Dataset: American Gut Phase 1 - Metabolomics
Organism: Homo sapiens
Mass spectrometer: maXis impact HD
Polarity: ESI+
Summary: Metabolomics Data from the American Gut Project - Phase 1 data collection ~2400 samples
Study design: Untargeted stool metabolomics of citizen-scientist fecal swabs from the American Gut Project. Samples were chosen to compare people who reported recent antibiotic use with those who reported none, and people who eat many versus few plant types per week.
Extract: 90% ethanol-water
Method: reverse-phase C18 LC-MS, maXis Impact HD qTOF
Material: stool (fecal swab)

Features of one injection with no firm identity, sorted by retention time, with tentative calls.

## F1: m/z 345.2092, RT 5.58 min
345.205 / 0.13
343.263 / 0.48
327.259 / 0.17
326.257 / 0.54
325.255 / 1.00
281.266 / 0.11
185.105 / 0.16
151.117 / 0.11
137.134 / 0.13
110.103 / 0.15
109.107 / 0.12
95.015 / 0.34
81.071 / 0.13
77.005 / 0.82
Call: No confident formula. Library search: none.

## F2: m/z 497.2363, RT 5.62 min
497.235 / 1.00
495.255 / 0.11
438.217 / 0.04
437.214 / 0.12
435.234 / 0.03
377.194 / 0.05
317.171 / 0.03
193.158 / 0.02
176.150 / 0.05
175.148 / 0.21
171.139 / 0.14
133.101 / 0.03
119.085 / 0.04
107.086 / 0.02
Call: Tentative composition C23H38NaO10+. (p = 0.68).
Assigned peaks: 107.086: C8H11+; 119.085: C9H11+; 175.148: C13H19+; 193.158: C13H21O+; 317.171: C17H26NaO4+ loss of C6H12O6; 435.234: C22H36NaO7+ loss of CH2O3; 437.214: C21H34NaO8+ loss of C2H4O2; 497.235: C23H38NaO10+ (precursor)

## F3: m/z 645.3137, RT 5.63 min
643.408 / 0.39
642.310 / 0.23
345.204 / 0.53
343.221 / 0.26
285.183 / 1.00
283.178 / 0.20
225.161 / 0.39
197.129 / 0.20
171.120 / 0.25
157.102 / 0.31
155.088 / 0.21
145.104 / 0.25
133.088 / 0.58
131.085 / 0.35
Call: Small ions: 157.102 C12H13+, 131.085 C10H11+. No confident formula. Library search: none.

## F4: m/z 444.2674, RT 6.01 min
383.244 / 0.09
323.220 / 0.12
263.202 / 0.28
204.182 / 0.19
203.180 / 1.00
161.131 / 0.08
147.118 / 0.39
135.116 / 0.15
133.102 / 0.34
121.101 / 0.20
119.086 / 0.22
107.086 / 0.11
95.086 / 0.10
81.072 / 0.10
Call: Small ions: 121.101 C9H13+, 119.086 C9H11+, 107.086 C8H11+, 95.086 C7H11+. No confident formula. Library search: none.

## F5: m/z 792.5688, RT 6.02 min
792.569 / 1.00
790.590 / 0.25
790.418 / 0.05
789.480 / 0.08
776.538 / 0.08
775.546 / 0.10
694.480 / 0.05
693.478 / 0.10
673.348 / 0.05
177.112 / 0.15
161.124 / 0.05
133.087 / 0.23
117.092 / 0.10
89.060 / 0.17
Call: Small ions: 117.092 C6H13O2+, 89.060 C4H9O2+. Commonly read as 89.060 (polyethylene glycol unit), though other structures fit. No confident formula. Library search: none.

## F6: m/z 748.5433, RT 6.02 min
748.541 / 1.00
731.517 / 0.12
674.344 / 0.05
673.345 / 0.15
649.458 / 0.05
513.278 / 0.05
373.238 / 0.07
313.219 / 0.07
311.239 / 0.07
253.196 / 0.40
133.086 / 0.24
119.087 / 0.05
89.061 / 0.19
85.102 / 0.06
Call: Ion C36H78NO14+, likely [M+NH4]+ of C36H74O14; structure open. A better scan would help confirm this. (p = 0.74).
Candidates for C36H74O14 [M+NH4]+, with the chance of each: CCCCCCCCCCOCCOCCOCCOCCOCCOCCOCCOCCOCCOCCOCCOCCOCCO 0.37; none of these 0.63
Assigned peaks: 85.102: C6H13+; 253.196: C19H25+; 373.238: C23H33O4+; 731.517: C36H75O14+ loss of NH3; 748.541: C36H78NO14+ (precursor)

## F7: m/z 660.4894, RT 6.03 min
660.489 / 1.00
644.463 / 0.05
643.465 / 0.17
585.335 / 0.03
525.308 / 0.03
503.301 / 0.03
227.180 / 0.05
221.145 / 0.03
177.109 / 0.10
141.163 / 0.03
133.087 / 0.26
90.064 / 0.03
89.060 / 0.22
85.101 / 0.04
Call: Tentative composition C32H70NO12+. (p = 0.57).
Assigned peaks: 85.101: C6H13+; 89.060: C4H9O2+; 141.163: C10H21+; 227.180: C17H23+; 643.465: C32H67O12+ loss of NH3; 660.489: C32H70NO12+ (precursor)

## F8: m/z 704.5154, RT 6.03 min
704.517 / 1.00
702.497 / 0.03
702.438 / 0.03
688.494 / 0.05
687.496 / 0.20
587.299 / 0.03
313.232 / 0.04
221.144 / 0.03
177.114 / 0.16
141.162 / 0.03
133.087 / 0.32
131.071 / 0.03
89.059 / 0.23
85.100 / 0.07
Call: Tentative composition C34H74NO13+.

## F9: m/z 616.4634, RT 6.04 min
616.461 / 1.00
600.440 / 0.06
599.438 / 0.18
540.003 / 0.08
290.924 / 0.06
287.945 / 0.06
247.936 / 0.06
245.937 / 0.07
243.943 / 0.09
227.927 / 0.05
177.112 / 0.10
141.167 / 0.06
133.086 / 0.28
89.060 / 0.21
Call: Ion C30H66NO11+, likely [M+NH4]+ of C30H62O11; structure open.

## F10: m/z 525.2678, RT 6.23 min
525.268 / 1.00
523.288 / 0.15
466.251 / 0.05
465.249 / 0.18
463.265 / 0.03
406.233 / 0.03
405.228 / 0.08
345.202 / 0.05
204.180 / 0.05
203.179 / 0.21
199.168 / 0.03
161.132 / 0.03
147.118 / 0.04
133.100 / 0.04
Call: Mass differences fit C6H12O6 to 345.202. Small ions: 161.132 C12H17+. No confident formula. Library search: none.

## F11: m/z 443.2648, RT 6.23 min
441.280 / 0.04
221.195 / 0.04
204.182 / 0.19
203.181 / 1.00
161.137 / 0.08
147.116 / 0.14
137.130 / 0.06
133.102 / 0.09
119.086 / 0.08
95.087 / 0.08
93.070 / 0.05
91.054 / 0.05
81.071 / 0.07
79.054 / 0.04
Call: Small ions: 147.116 C11H15+, 119.086 C9H11+, 91.054 C7H7+, 81.071 C6H9+. No confident formula. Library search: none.

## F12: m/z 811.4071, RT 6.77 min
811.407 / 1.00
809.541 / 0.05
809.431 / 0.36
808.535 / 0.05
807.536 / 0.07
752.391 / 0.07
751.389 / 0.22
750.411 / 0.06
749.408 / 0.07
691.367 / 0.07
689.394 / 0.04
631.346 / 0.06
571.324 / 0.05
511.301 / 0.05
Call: Tentative composition C41H63O16+. A better scan would help confirm this.

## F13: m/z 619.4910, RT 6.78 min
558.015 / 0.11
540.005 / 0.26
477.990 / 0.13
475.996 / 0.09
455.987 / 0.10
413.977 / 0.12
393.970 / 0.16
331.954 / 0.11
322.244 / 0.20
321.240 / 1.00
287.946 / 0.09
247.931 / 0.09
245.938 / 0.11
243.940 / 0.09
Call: Composition C36H68NaO6+; not identified further. Much of the strong signal is not assigned to this ion.

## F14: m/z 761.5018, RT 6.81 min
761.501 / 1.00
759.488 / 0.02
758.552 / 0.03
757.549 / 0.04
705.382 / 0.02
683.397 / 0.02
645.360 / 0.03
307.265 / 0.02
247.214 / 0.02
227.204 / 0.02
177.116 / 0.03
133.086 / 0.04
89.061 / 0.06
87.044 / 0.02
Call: Tentative composition C40H73O13+. A better scan would help confirm this.

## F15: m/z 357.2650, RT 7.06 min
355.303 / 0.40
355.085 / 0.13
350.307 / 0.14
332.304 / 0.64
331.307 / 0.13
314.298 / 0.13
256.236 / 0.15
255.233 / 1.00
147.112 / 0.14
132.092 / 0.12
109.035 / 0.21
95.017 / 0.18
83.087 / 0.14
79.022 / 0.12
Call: Small ions: 147.112 C6H15N2O2+. No confident formula. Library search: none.
